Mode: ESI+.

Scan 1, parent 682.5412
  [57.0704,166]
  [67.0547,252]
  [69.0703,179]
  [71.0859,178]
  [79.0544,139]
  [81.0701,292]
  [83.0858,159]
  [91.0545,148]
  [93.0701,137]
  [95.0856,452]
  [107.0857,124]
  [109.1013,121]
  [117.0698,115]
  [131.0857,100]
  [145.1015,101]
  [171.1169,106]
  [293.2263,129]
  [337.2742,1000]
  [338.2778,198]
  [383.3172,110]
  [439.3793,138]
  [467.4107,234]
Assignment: C43H72NO5+; most likely C43H68O5 as [M+NH4]+. No structure assigned. Likely class: Glycerolipids. (p = 0.94). tR 7.4 min.
Annotated peaks: 467.4107 C29H55O4+; 439.3793 C27H51O4+; 383.3172 C23H43O4+; 337.2742 C21H37O3+; 293.2263 C22H29+; 171.1169 C13H15+; 145.1015 C11H13+; 131.0857 C10H11+; 117.0698 C9H9+; 109.1013 C8H13+; 107.0857 C8H11+; 95.0856 C7H11+; 93.0701 C7H9+; 91.0545 C7H7+; 83.0858 C6H11+; 81.0701 C6H9+; 79.0544 C6H7+; 71.0859 C5H11+; 69.0703 C5H9+; 67.0547 C5H7+; 57.0704 C4H9+

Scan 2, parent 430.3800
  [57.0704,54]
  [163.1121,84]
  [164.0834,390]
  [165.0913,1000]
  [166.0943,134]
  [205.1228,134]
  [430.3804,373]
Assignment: Low-mass fragments fit 165.0913 C10H13O2+, 163.1121 C11H15O+, 57.0704 C4H9+. tR 7.4 min.

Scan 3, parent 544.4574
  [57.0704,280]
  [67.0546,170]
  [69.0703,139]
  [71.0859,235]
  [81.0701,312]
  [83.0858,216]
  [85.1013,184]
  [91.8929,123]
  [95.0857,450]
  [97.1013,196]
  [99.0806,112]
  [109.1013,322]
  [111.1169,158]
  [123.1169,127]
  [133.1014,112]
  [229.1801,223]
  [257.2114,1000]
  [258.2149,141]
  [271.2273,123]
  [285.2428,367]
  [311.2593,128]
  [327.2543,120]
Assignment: Ion formula probably C31H62NO6+. tR 7.4 min.
Annotated peaks: 327.2543 C19H35O4+; 311.2593 C19H35O3+; 285.2428 C17H33O3+; 271.2273 C16H31O3+; 257.2114 C15H29O3+; 229.1801 C13H25O3+; 133.1014 C10H13+; 123.1169 C9H15+; 111.1169 C8H15+; 109.1013 C8H13+; 99.0806 C6H11O+; 97.1013 C7H13+; 95.0857 C7H11+; 85.1013 C6H13+; 83.0858 C6H11+; 81.0701 C6H9+; 71.0859 C5H11+; 69.0703 C5H9+; 67.0546 C5H7+; 57.0704 C4H9+

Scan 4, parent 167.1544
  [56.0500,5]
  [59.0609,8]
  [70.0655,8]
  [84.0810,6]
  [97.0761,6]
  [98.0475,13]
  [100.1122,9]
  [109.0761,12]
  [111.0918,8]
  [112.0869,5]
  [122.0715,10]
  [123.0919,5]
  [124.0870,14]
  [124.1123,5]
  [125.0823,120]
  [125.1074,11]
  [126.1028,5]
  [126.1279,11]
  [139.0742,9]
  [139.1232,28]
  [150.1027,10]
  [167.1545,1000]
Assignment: The ion is C10H19N2+. This ion alone may not settle the call. tR 7.4 min.

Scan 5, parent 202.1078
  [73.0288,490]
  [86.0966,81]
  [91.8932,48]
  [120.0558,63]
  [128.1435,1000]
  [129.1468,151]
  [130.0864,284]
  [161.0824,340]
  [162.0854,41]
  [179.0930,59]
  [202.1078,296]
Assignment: The ion is C9H16NO4+. This scan alone may not settle the call. tR 7.5 min.

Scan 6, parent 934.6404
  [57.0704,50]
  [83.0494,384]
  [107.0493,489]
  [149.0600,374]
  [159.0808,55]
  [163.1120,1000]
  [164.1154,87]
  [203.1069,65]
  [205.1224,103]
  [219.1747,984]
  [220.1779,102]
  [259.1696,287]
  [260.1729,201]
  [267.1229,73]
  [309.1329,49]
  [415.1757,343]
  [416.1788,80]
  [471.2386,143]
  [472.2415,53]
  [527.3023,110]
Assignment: Tentatively CC(C)(C)c1cc(CCC(=O)OCC(CO)(COC(=O)CCc2cc(C(C)(C)C)c(O)c(C(C)(C)C)c2)COC(=O)CCc2cc(C(C)(C)C)c(O)c(C(C)(C)C)c2)cc(C(C)(C)C)c1O (C56H84O10, [M+NH4]+). Likely class: Benzene and substituted derivatives. (p = 0.68). tR 7.5 min.
Possible structures for C56H84O10 [M+NH4]+ (probability): 0.68 CC(C)(C)c1cc(CCC(=O)OCC(CO)(COC(=O)CCc2cc(C(C)(C)C)c(O)c(C(C)(C)C)c2)COC(=O)CCc2cc(C(C)(C)C)c(O)c(C(C)(C)C)c2)cc(C(C)(C)C)c1O; 0.32 something else
Annotated peaks: 527.3023 C31H43O7+; 471.2386 C27H35O7+; 415.1757 C23H27O7+; 309.1329 C16H21O6+; 267.1229 C14H19O5+; 259.1696 C17H23O2+; 219.1747 C15H23O+; 205.1224 C13H17O2+; 203.1069 C13H15O2+; 163.1120 C11H15O+; 159.0808 C11H11O+; 149.0600 C9H9O2+; 107.0493 C7H7O+; 83.0494 C5H7O+; 57.0704 C4H9+

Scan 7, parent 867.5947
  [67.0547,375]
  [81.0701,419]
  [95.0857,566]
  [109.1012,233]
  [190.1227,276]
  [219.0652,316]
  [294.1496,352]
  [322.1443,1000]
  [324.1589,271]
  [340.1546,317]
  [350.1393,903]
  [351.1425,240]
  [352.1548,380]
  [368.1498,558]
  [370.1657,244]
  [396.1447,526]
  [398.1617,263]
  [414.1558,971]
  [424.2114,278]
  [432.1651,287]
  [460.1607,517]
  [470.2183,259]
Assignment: Low-mass fragments fit 109.1012 C8H13+, 95.0857 C7H11+, 81.0701 C6H9+, 67.0547 C5H7+. tR 7.5 min.

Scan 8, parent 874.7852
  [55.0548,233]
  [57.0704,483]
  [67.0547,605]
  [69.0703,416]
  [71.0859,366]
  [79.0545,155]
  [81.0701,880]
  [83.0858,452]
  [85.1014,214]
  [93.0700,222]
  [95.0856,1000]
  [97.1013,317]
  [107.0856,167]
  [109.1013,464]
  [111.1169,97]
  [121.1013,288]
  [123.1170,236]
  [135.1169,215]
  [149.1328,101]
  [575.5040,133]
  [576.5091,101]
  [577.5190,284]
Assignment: Ion formula probably C55H104NO6+. tR 7.5 min.
Annotated peaks: 577.5190 C37H69O4+; 575.5040 C37H67O4+; 149.1328 C11H17+; 135.1169 C10H15+; 123.1170 C9H15+; 121.1013 C9H13+; 111.1169 C8H15+; 109.1013 C8H13+; 107.0856 C8H11+; 97.1013 C7H13+; 95.0856 C7H11+; 93.0700 C7H9+; 85.1014 C6H13+; 83.0858 C6H11+; 81.0701 C6H9+; 79.0545 C6H7+; 71.0859 C5H11+; 69.0703 C5H9+; 67.0547 C5H7+; 57.0704 C4H9+; 55.0548 C4H7+

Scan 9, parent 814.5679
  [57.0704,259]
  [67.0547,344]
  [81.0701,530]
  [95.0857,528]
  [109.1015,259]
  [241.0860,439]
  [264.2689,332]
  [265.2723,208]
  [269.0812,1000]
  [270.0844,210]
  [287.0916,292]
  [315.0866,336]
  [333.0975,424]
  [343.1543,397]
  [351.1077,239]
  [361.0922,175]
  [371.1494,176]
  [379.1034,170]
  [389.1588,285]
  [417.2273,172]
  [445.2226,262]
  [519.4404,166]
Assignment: Low-mass fragments fit 109.1015 C8H13+, 95.0857 C7H11+, 81.0701 C6H9+, 67.0547 C5H7+, 57.0704 C4H9+. tR 7.5 min.

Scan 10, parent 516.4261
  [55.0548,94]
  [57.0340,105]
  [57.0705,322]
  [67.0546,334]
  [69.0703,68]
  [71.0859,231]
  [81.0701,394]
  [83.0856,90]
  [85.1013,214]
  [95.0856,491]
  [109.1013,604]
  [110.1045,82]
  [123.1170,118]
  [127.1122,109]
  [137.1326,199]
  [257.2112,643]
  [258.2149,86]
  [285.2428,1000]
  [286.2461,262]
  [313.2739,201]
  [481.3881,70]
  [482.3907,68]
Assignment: C29H58NO6+; most likely C29H54O6 as [M+NH4]+. No structure assigned. Likely class: Glycerolipids. (p = 0.95). tR 7.6 min.
Annotated peaks: 481.3881 C29H53O5+ (loss of H2O + NH3); 313.2739 C19H37O3+; 285.2428 C17H33O3+; 257.2112 C15H29O3+; 137.1326 C10H17+; 127.1122 C8H15O+; 123.1170 C9H15+; 109.1013 C8H13+; 95.0856 C7H11+; 85.1013 C6H13+; 83.0856 C6H11+; 81.0701 C6H9+; 71.0859 C5H11+; 69.0703 C5H9+; 67.0546 C5H7+; 57.0705 C4H9+; 57.0340 C3H5O+; 55.0548 C4H7+

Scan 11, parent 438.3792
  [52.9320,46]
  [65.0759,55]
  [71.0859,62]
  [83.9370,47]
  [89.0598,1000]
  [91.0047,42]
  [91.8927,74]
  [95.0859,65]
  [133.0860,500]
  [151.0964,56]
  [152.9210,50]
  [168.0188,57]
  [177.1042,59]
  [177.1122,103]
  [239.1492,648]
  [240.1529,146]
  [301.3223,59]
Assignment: C23H52NO6+; most likely C23H48O6 as [M+NH4]+. No structure assigned. Likely class: Organooxygen compounds. (p = 0.88). tR 7.6 min.
Possible structures for C23H48O6 [M+NH4]+ (probability): 0.13 2-[2-[2-[2-(2-tridecoxyethoxy)ethoxy]ethoxy]ethoxy]ethanol, CCCCCCCCCCCCCOCCOCCOCCOCCOCCO; 0.08 CCCCCCCCCCCC(C)OCCOCCOCCOCCOCCO (in silico); 0.03 CCCCCCCC(CCCCC)OCCOCCOCCOCCOCCO; 0.76 something else
Annotated peaks: 239.1492 C10H23O6+; 151.0964 C6H15O4+; 95.0859 C7H11+; 71.0859 C5H11+

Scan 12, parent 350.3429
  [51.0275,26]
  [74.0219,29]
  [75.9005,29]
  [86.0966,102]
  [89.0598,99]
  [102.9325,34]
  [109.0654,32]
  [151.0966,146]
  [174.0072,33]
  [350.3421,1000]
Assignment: Ion formula probably C23H44NO+. This scan alone may not settle the call. tR 7.6 min.

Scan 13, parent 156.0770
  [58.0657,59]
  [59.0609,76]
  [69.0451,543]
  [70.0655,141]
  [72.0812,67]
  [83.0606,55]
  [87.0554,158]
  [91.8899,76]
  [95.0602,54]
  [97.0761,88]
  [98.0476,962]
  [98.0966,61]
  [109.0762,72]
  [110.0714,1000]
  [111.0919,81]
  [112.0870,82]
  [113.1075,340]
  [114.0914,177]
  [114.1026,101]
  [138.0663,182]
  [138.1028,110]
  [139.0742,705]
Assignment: [M+H]+ of C6H9N3O2, probably histidine, NC(Cc1c[nH]cn1)C(=O)O. (p = 0.76). tR 7.7 min.
Possible structures for C6H9N3O2 [M+H]+ (probability): 0.76 histidine, NC(Cc1c[nH]cn1)C(=O)O; 0.24 something else
Annotated peaks: 139.0742 C6H9N3O+•; 138.0663 C6H8N3O+ (loss of H2O); 112.0870 C5H10N3+ (loss of CO2); 110.0714 C5H8N3+ histidine immonium; 97.0761 C5H9N2+ (loss of CHNO2); 95.0602 C5H7N2+ (loss of CH3NO2); 87.0554 C3H7N2O+ (loss of C3H3NO); 83.0606 C4H7N2+ (*Cc1c[nH]cn1); 72.0812 C4H10N+ (loss of C2N2O2); 70.0655 C4H8N+ (loss of C2H2N2O2); 69.0451 C3H5N2+ (loss of C3H5NO2); 59.0609 C2H7N2+ (loss of C4H3NO2); 58.0657 C3H8N+ (loss of C3H2N2O2)

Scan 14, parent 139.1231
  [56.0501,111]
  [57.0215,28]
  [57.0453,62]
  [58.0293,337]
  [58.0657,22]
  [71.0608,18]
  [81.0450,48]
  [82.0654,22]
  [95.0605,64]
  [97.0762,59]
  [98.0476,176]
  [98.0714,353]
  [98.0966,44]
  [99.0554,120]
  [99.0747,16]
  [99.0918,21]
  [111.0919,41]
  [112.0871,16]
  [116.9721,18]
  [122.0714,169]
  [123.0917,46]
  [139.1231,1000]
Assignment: Ion formula probably C8H15N2+. This spectrum alone may not be enough to confirm it. Much of the strong signal is not assigned to this ion. tR 7.7 min.

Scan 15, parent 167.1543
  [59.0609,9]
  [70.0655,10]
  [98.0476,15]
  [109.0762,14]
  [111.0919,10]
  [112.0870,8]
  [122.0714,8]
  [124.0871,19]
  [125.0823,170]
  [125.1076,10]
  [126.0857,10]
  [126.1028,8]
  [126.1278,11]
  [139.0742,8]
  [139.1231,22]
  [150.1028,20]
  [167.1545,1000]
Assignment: Ion formula probably C10H19N2+. This ion alone may not settle the call. tR 7.8 min.

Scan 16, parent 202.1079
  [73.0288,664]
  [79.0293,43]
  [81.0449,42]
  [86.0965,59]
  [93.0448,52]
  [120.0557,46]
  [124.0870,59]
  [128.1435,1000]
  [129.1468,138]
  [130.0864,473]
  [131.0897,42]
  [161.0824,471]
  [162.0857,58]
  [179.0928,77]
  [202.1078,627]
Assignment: The ion is C9H16NO4+. This scan alone may not settle the call. tR 7.8 min.

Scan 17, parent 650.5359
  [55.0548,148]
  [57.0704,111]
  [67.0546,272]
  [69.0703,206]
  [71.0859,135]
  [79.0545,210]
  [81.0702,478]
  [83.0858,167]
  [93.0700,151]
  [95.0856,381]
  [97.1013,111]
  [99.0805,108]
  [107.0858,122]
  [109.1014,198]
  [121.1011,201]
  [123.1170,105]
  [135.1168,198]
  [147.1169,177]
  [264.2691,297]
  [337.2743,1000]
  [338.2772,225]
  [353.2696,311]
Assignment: The ion is C39H72NO6+. Likely class: Glycerolipids. This scan alone may not settle the call. (p = 0.93). tR 7.8 min.
Annotated peaks: 353.2696 C21H37O4+; 337.2743 C21H37O3+; 264.2691 C18H34N+; 147.1169 C11H15+; 135.1168 C10H15+; 123.1170 C9H15+; 121.1011 C9H13+; 109.1014 C8H13+; 107.0858 C8H11+; 99.0805 C6H11O+; 97.1013 C7H13+; 95.0856 C7H11+; 93.0700 C7H9+; 83.0858 C6H11+; 81.0702 C6H9+; 79.0545 C6H7+; 71.0859 C5H11+; 69.0703 C5H9+; 67.0546 C5H7+; 57.0704 C4H9+; 55.0548 C4H7+

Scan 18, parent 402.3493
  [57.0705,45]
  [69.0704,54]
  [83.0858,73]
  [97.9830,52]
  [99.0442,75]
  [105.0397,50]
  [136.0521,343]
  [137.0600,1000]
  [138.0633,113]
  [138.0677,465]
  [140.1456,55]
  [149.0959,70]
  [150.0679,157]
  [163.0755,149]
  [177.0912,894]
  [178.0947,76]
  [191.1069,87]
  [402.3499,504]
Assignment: Low-mass fragments fit 149.0959 C10H13O+, 137.0600 C8H9O2+, 99.0442 C5H7O2+, 83.0858 C6H11+, 69.0704 C5H9+. tR 7.9 min.

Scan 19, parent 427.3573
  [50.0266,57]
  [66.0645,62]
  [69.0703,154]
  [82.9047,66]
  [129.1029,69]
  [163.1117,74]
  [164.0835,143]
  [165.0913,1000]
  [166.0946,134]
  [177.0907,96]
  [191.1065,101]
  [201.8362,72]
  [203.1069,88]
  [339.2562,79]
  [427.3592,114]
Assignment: C29H47O2+; most likely C29H46O2 as [M+H]+. No structure assigned. Likely class: Prenol lipids. (p = 0.79). tR 7.9 min.
Possible structures for C29H46O2 [M+H]+ (probability): 0.48 CC(C)=CCCC(C)=CCCC(C)CCCC1(C)CCc2c(C)c(O)c(C)c(C)c2O1; 0.52 something else
Annotated peaks: 427.3592 C29H47O2+ precursor; 203.1069 C13H15O2+; 191.1065 C12H15O2+; 177.0907 C11H13O2+; 165.0913 C10H13O2+; 164.0835 C10H12O2+•; 163.1117 C11H15O+; 69.0703 C5H9+

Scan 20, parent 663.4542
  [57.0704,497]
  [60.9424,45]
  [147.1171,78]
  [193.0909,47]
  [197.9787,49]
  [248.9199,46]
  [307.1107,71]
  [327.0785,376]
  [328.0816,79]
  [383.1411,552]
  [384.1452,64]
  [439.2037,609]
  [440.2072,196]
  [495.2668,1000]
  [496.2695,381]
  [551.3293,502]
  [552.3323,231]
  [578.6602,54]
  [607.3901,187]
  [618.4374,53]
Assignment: [M+H]+ of C42H63O4P, probably Tris(2,4-di-tert-butylphenyl)phosphate, CC(C)(C)c1ccc(OP(=O)(Oc2ccc(C(C)(C)C)cc2C(C)(C)C)Oc2ccc(C(C)(C)C)cc2C(C)(C)C)c(C(C)(C)C)c1. Likely class: Organic phosphoric acids and derivatives. (p = 0.81). tR 8.0 min.
Possible structures for C42H63O4P [M+H]+ (probability): 0.81 Tris(2,4-di-tert-butylphenyl)phosphate, CC(C)(C)c1ccc(OP(=O)(Oc2ccc(C(C)(C)C)cc2C(C)(C)C)Oc2ccc(C(C)(C)C)cc2C(C)(C)C)c(C(C)(C)C)c1; 0.19 something else
Annotated peaks: 607.3901 C38H56O4P+ (loss of C4H8); 551.3293 C34H48O4P+; 495.2668 C30H40O4P+; 439.2037 C26H32O4P+; 383.1411 C22H24O4P+; 327.0785 C18H16O4P+; 307.1107 C16H20O4P+; 147.1171 C11H15+; 57.0704 C4H9+ (*C(C)(C)C)

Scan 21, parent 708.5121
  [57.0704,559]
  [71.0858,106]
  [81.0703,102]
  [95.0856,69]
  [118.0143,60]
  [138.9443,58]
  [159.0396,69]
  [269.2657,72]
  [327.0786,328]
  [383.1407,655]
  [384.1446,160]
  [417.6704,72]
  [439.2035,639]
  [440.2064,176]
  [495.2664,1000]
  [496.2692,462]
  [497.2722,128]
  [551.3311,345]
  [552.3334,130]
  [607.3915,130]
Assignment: Low-mass fragments fit 95.0856 C7H11+, 81.0703 C6H9+, 71.0858 C5H11+, 57.0704 C4H9+. tR 8.0 min.

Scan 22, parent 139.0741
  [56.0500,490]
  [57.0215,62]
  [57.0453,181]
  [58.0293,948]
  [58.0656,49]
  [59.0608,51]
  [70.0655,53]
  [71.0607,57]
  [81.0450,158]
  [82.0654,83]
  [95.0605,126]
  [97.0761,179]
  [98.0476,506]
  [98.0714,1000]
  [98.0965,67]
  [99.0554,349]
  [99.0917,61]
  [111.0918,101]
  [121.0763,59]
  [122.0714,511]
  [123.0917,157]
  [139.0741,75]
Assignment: Low-mass fragments fit 122.0714 C6H8N3+, 99.0554 C4H7N2O+, 98.0714 C4H8N3+, 97.0761 C5H9N2+, 95.0605 C5H7N2+, 82.0654 C5H8N+, 81.0450 C4H5N2+, 71.0607 C3H7N2+, 70.0655 C4H8N+, 59.0608 C2H7N2+. tR 8.0 min.

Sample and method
Organism or sample type: Homo sapiens
Acquired on: Q Exactive
Study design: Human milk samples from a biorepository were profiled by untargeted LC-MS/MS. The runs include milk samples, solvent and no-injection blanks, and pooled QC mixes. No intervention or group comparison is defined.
Material: human milk
